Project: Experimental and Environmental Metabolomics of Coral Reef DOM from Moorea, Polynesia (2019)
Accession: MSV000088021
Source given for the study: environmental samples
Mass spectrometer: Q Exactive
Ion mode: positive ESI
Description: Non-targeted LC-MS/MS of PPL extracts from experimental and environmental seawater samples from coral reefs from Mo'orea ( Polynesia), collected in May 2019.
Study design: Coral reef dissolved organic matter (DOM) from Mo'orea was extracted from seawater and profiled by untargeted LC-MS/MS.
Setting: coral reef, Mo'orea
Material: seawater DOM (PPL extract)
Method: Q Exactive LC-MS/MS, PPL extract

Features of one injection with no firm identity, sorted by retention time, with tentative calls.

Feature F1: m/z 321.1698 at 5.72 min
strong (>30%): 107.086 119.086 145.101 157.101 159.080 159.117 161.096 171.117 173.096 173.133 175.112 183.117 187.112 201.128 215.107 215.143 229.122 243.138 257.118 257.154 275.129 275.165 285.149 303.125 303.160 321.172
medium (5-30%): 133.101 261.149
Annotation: Mass differences fit H2O to 303.160, 2 H2O to 285.149, CH2O2 to 275.165, CH2O2 + H2O to 257.154. Fragments with one fitting formula: 173.133 C13H17+, 171.117 C13H15+, 159.117 C12H15+, 157.101 C12H13+, 145.101 C11H13+, 133.101 C10H13+, 119.086 C9H11+, 107.086 C8H11+. Formula: undetermined. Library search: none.

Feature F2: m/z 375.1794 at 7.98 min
strong (>30%): 93.070 [C7H9+] 95.085 [C7H11+] 105.070 [C8H9+] 119.086 [C9H11+] 121.101 [C9H13+] 133.102 [C10H13+] 145.101 [C11H13+] 157.102 [C12H13+] 311.164 [C20H23O3+ (CH2O2 + H2O lost)] 357.168 357.207 375.178 [C21H27O6+ (precursor)]
medium (5-30%): 81.070 [C6H9+] 107.086 [C8H11+] 109.065 [C7H9O+] 109.101 [C8H13+] 123.081 [C8H11O+] 135.081 [C9H11O+] 143.086 [C11H11+] 147.117 [C11H15+] 149.096 [C10H13O+] 159.117 [C12H15+] 169.101 [C13H13+] 171.117 [C13H15+] 175.112 [C12H15O+] 184.170 329.175 [C20H25O4+ (CH2O2 lost)] 339.195
Annotation: Ion formula probably C21H27O6+. Another ion of the same compound would help confirm this.

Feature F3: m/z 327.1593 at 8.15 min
strong (>30%): 99.080 [C6H11O+] 119.049 [C8H7O+] 179.070 [C10H11O3+] 257.081 [C15H13O4+ (C5H10 lost)] 286.120 [C17H18O4+•] 327.157 [C20H23O4+ (precursor)]
medium (5-30%): 81.070 [C6H9+] 91.054 [C7H7+] 93.070 [C7H9+] 95.086 [C7H11+] 97.065 [C6H9O+] 105.070 [C8H9+] 107.049 [C7H7O+] 107.086 [C8H11+] 109.065 [C7H9O+] 109.101 [C8H13+] 119.085 [C9H11+] 121.101 [C9H13+] 123.081 [C8H11O+] 131.085 [C10H11+] 133.101 [C10H13+] 147.044 [C9H7O2+] 149.096 [C10H13O+] 151.076 [C9H11O2+] 163.076 [C10H11O2+] 175.112 [C12H15O+] 239.070 [C15H11O3+ (C5H12O lost)] 271.097 [C16H15O4+ (C4H8 lost)]
Annotation: The ion is C20H23O4+.

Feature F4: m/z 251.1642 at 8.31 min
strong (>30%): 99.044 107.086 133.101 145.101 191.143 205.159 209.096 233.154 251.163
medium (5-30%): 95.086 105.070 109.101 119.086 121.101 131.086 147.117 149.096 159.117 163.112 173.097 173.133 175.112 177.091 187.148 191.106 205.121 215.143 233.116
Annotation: Mass differences fit H2O to 233.154, 2 H2O to 215.143, CH2O2 to 205.159, C2H4O2 to 191.143. Fragments with one fitting formula: 173.133 C13H17+, 163.112 C11H15O+, 159.117 C12H15+, 149.096 C10H13O+, 147.117 C11H15+, 145.101 C11H13+, 133.101 C10H13+, 131.086 C10H11+, 121.101 C9H13+, 119.086 C9H11+, 109.101 C8H13+, 107.086 C8H11+, 105.070 C8H9+, 99.044 C5H7O2+, 95.086 C7H11+. Formula: undetermined. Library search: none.

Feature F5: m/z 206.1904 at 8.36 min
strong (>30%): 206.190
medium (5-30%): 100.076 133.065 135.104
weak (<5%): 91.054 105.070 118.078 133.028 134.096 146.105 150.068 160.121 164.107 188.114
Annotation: The ion is C14H24N+. Another ion of the same compound would help confirm this.

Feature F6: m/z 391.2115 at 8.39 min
strong (>30%): 149.023 [C8H5O3+]
medium (5-30%): 81.070 [C6H9+] 95.086 [C7H11+] 107.085 [C8H11+] 119.086 [C9H11+] 121.101 [C9H13+] 133.101 [C10H13+] 145.101 [C11H13+] 157.101 [C12H13+] 161.096 [C11H13O+] 167.034 [C8H7O4+] 327.196 [C21H27O3+ (CH2O2 + H2O lost)] 355.190 [C22H27O4+ (2 H2O lost)] 373.201 [C22H29O5+ (H2O lost)] 391.211 [C22H31O6+ (precursor)]
weak (<5%): 83.049 [C5H7O+] 93.070 [C7H9+] 95.049 [C6H7O+] 105.070 [C8H9+] 109.065 [C7H9O+] 109.101 [C8H13+] 123.080 [C8H11O+] 131.085 135.080 147.117 [C11H15+] 159.117 [C12H15+] 171.117 [C13H15+] 175.112
Annotation: The ion is C22H31O6+. This scan alone may not settle the call.

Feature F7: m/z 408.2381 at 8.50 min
strong (>30%): 177.091 [C11H13O2+] 179.107 [C11H15O2+] 195.102 [C11H15O3+] 327.196 [C21H27O3+ (CH7NO3 lost)] 373.201 [C22H29O5+ (H2O + NH3 lost)] 391.212 [C22H31O6+ (NH3 lost)]
medium (5-30%): 81.070 [C6H9+] 93.070 [C7H9+] 95.086 [C7H11+] 107.085 [C8H11+] 119.085 [C9H11+] 121.101 [C9H13+] 123.081 [C8H11O+] 133.101 [C10H13+] 135.117 [C10H15+] 145.101 [C11H13+] 149.096 [C10H13O+] 161.097 [C11H13O+] 167.107 [C10H15O2+] 171.117 [C13H15+] 295.170 [C20H23O2+] 309.185 [C21H25O2+ (CH9NO4 lost)] 313.180 [C20H25O3+ (C2H9NO3 lost)] 345.169 [C20H25O5+ (C2H9NO lost)] 345.207 [C21H29O4+ (CH5NO2 lost)] 355.190 [C22H27O4+ (2 H2O + NH3 lost)] 373.163 391.173
Annotation: C22H34NO6+; most likely C22H30O6 as [M+NH4]+. No structure assigned.

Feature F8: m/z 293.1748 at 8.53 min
strong (>30%): 81.070 [C6H9+] 93.070 [C7H9+] 95.086 [C7H11+] 105.070 [C8H9+] 107.086 [C8H11+] 109.065 [C7H9O+] 109.101 [C8H13+] 119.086 [C9H11+] 121.101 [C9H13+] 123.081 [C8H11O+] 133.101 [C10H13+] 137.096 [C9H13O+] 145.101 [C11H13+] 147.117 [C11H15+] 159.117 [C12H15+] 173.097 [C12H13O+] 173.133 [C13H17+] 187.112 [C13H15O+] 233.154 [C15H21O2+ (C2H4O2 lost)] 247.170 [C16H23O2+ (CH2O2 lost)] 257.154 [C17H21O2+ (2 H2O lost)] 261.112 275.165 275.202 293.176 [C17H25O4+ (precursor)]
medium (5-30%): 135.081 [C9H11O+] 163.112 [C11H15O+] 229.159 [C16H21O+ (CH2O2 + H2O lost)]
Annotation: The ion is C17H25O4+.

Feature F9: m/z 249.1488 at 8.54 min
strong (>30%): 107.086 [C8H11+] 115.112 [C7H15O+] 117.091 [C6H13O2+] 119.086 [C9H11+] 121.101 [C9H13+] 123.081 [C8H11O+] 133.101 [C10H13+] 145.101 [C11H13+] 147.117 [C11H15+] 161.133 [C12H17+ (C3H4O3 lost)] 171.117 [C13H15+ (C2H6O3 lost)] 173.133 [C13H17+ (C2H4O3 lost)] 173.154 175.112 [C12H15O+ (C3H6O2 lost)] 187.148 [C14H19+ (CH2O3 lost)] 189.091 [C12H13O2+ (C3H8O lost)] 189.128 [C13H17O+ (C2H4O2 lost)] 189.164 203.143 [C14H19O+ (CH2O2 lost)] 231.138 [C15H19O2+ (H2O lost)] 231.174 249.149 [C15H21O3+ (precursor)]
medium (5-30%): 95.086 [C7H11+] 105.070 [C8H9+] 147.080 [C10H11O+] 161.096 [C11H13O+ (C4H8O2 lost)] 185.133 [C14H17+ (CH2O2 + H2O lost)] 207.174
Annotation: C15H21O3+; most likely C15H20O3 as [M+H]+. No structure assigned.

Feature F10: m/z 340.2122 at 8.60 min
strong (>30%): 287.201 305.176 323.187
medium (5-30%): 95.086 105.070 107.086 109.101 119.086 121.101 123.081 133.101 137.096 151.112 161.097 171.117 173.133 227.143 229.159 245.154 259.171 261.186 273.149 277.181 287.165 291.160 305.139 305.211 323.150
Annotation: C18H30NO5+; most likely C18H26O5 as [M+NH4]+. No structure assigned.

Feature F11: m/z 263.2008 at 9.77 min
strong (>30%): 95.086 [C7H11+] 107.086 [C8H11+] 121.101 [C9H13+] 175.058 189.073 203.089 245.154 245.190 [C17H25O+ (H2O lost)] 263.201 [C17H27O2+ (precursor)]
medium (5-30%): 81.070 [C6H9+] 93.070 [C7H9+] 109.101 [C8H13+] 119.086 [C9H11+] 133.101 [C10H13+] 135.117 [C10H15+] 145.101 [C11H13+] 147.117 [C11H15+] 149.133 [C11H17+] 159.117 [C12H15+] 161.133 [C12H17+] 171.117 173.133 [C13H17+ (C4H10O2 lost)] 185.133 [C14H17+ (C3H10O2 lost)] 187.148 [C14H19+ (C3H8O2 lost)] 189.128 [C13H17O+ (C4H10O lost)] 203.144 [C14H19O+ (C3H8O lost)] 217.159 [C15H21O+ (C2H6O lost)] 231.138
Annotation: The ion is C17H27O2+.

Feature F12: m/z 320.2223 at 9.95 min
strong (>30%): 81.070 [C6H9+] 243.175 [C17H23O+ (C2H7NO2 lost)] 284.295 303.197
medium (5-30%): 84.081 93.070 [C7H9+] 95.086 [C7H11+] 99.044 [C5H7O2+] 105.070 [C8H9+] 109.065 [C7H9O+] 111.117 [C8H15+] 113.060 [C6H9O2+] 119.086 [C9H11+] 121.101 [C9H13+] 126.091 131.086 [C10H11+] 133.101 [C10H13+] 156.102 [C8H14NO2+] 161.096 [C11H13O+] 163.112 [C11H15O+] 175.112 [C12H15O+] 199.112 225.128 [C16H17O+ (C3H13NO2 lost)] 225.164 [C17H21+ (C2H9NO3 lost)] 257.154 [C17H21O2+ (C2H9NO lost)] 285.149 285.185 [C19H25O2+ (H2O + NH3 lost)] 302.216
Annotation: C19H30NO3+; most likely C19H26O3 as [M+NH4]+. No structure assigned.

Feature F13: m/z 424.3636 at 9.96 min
strong (>30%): 89.060 133.086 424.360 [C22H50NO6+ (precursor)]
medium (5-30%): 81.070 [C6H9+] 83.086 [C6H11+] 85.101 [C6H13+] 93.070 [C7H9+] 95.086 [C7H11+] 97.101 [C7H13+] 105.070 [C8H9+] 107.086 [C8H11+] 109.101 [C8H13+] 119.086 [C9H11+] 145.101 [C11H13+] 151.097 [C6H15O4+] 177.113 195.122 [C8H19O5+] 239.149 [C10H23O6+] 389.234 407.337 [C22H47O6+ (NH3 lost)]
weak (<5%): 85.065 [C5H9O+] 115.075 [C6H11O2+] 121.101 [C9H13+] 123.080 [C8H11O+] 147.117 [C11H15+] 159.117 [C12H15+] 257.247 357.208
Annotation: Likely Laureth-5, CCCCCCCCCCCCOCCOCCOCCOCCOCCO or a close isomer (C22H46O6, [M+NH4]+).
Structure candidates for C22H46O6 [M+NH4]+, most likely first: Laureth-5, CCCCCCCCCCCCOCCOCCOCCOCCOCCO: 0.77; none of these: 0.23

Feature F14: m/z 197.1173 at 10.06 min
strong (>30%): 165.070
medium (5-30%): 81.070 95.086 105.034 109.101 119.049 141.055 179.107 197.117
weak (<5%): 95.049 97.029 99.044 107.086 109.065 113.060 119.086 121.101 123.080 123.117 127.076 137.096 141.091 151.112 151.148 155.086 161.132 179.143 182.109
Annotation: C11H17O3+; most likely C11H16O3 as [M+H]+. No structure assigned. Much of the strong signal is not assigned to this ion.

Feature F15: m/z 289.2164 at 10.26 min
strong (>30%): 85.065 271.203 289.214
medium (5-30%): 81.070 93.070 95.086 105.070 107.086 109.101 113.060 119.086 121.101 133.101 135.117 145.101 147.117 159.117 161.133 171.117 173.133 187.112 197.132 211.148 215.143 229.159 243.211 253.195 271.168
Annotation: Mass differences fit 2 H2O to 253.195, CH2O2 to 243.211. Fragments with one fitting formula: 173.133 C13H17+, 171.117 C13H15+, 161.133 C12H17+, 159.117 C12H15+, 147.117 C11H15+, 145.101 C11H13+, 135.117 C10H15+, 133.101 C10H13+, 121.101 C9H13+, 119.086 C9H11+, 113.060 C6H9O2+, 109.101 C8H13+, 107.086 C8H11+, 105.070 C8H9+, 95.086 C7H11+, 93.070 C7H9+, 85.065 C5H9O+, 81.070 C6H9+. Formula: undetermined. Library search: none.

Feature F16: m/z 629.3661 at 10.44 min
strong (>30%): 177.089 [C9H14NaO2+] 261.147 [C14H22NaO3+] 387.251 [C22H36NaO4+] 585.378 [C33H54NaO7+ (CO2 lost)] 629.368 [C34H54NaO9+ (precursor)]
medium (5-30%): 81.070 [C6H9+] 83.049 [C5H7O+] 93.070 [C7H9+] 95.086 [C7H11+] 101.060 [C5H9O2+] 105.070 [C8H9+] 107.086 [C8H11+] 109.101 [C8H13+] 121.101 [C9H13+] 125.096 [C8H13O+] 145.101 [C11H13+] 149.097 [C10H13O+] 233.153
weak (<5%): 79.054 [C6H7+] 95.050 [C6H7O+] 99.044 109.065 [C7H9O+] 117.055 123.081 [C8H11O+] 133.101 [C10H13+] 147.118 [C11H15+] 157.102 [C12H13+] 567.369
Annotation: C34H54NaO9+; most likely C34H54O9 as [M+Na]+. No structure assigned.

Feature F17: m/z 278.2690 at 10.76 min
strong (>30%): 85.101 [C6H13+]
medium (5-30%): 81.070 [C6H9+] 87.081 [C5H11O+] 89.060 95.086 [C7H11+] 99.117 [C7H15+] 103.075 [C5H11O2+] 107.070 [C4H11O3+] 109.101 [C8H13+] 141.164 [C10H21+] 243.233 [C15H31O2+ (H2O + NH3 lost)] 261.220 261.243 [C15H33O3+ (NH3 lost)]
weak (<5%): 83.086 [C6H11+] 93.070 97.101 107.086 119.086 121.086 121.101 [C9H13+] 123.117 [C9H15+] 131.086 135.117 147.117 149.133 163.148 185.190 [C12H25O+ (C3H11NO2 lost)] 243.211
Annotation: C15H36NO3+; most likely C15H32O3 as [M+NH4]+. No structure assigned.
Structure candidates for C15H32O3 [M+NH4]+, most likely first: CCCCCCCCCCOCCOCC(C)O (in silico): 0.19; none of these: 0.81

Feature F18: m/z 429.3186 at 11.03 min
strong (>30%): 429.320 [C22H46NaO6+ (precursor)]
medium (5-30%): 81.070 [C6H9+] 93.070 [C7H9+] 95.086 [C7H11+] 105.070 [C8H9+] 107.086 [C8H11+] 109.101 [C8H13+] 119.086 [C9H11+] 121.102 [C9H13+] 133.101 [C10H13+] 301.141
weak (<5%): 83.086 [C6H11+] 89.060 109.065 [C7H9O+] 123.080 [C8H11O+] 123.117 [C9H15+] 135.080 [C9H11O+] 135.117 [C10H15+] 147.117 [C11H15+] 159.118 [C12H15+] 161.132 [C12H17+] 163.149 [C12H19+] 173.133 [C13H17+] 189.016 257.211 [C15H29O3+] 301.217 317.135 411.286
Annotation: Ion formula probably C22H46NaO6+. Another ion of the same compound would help confirm this.

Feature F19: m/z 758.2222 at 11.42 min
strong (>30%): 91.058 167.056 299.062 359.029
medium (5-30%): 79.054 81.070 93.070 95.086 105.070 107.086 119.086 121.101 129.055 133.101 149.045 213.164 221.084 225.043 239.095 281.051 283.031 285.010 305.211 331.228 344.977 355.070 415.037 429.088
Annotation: Fragments with one fitting formula: 149.045 C5H9O5+, 133.101 C10H13+, 129.055 C6H9O3+, 121.101 C9H13+, 107.086 C8H11+, 105.070 C8H9+, 95.086 C7H11+, 93.070 C7H9+, 81.070 C6H9+, 79.054 C6H7+. Formula: undetermined. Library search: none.

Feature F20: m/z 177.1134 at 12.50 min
strong (>30%): 95.061 [C5H7N2+ (C4H6N2 lost)] 136.086 149.023 177.113 [C9H13N4+ (precursor)]
medium (5-30%): 82.053 83.056 83.061 [C4H7N2+ (C5H6N2 lost)] 94.053 [C5H6N2+•] 96.069 97.076 [C5H9N2+ (C4H4N2 lost)] 107.061 [C6H7N2+ (C3H6N2 lost)] 109.076 [C6H9N2+ (C3H4N2 lost)] 122.071 [C6H8N3+ (C3H5N lost)] 134.071 [C7H8N3+ (C2H5N lost)] 135.076 137.095 [C7H11N3+•] 150.103 [C8H12N3+ (HCN lost)] 154.095 160.087 [C9H10N3+ (NH3 lost)]
weak (<5%): 81.045 [C4H5N2+ (C5H8N2 lost)] 84.056 [C3H6N3+ (C6H7N lost)] 93.045 [C5H5N2+ (C4H8N2 lost)] 95.056 119.061 [C7H7N2+ (C2H6N2 lost)] 124.087 [C6H10N3+ (C3H3N lost)] 135.066 [C6H7N4+ (C3H6 lost)] 148.087 [C8H10N3+ (CH3N lost)] 162.087
Annotation: The ion is C9H13N4+.

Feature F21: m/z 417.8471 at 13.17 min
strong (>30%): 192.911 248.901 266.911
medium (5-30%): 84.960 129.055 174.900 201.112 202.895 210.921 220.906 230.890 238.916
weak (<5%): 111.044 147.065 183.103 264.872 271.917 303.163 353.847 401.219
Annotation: Reads as inorganic or metal-containing ion.
